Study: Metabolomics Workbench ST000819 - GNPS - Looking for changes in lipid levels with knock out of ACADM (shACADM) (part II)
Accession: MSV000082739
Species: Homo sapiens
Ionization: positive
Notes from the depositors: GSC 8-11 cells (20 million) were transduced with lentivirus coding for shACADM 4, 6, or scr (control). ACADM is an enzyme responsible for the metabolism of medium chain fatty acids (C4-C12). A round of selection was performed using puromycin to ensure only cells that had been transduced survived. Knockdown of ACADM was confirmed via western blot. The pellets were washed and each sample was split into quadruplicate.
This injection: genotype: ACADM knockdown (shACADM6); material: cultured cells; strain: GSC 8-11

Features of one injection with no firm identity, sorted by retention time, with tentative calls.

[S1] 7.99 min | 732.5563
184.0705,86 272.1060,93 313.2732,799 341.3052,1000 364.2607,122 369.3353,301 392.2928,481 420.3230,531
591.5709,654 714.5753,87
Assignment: Tentative formulas, best first: C40H79NO8P+ (90% of fragment height); C47H74NO5+ (90% of fragment height). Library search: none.

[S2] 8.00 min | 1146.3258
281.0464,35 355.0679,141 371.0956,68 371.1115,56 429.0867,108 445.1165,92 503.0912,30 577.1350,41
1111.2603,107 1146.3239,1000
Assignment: Likely siloxane background ion. This scan alone may not settle the call.

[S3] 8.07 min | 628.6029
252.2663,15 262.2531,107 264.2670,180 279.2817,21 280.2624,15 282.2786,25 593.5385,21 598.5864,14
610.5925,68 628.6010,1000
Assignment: Composition C42H78NO2+; not identified further. Another ion of the same compound would help confirm this.
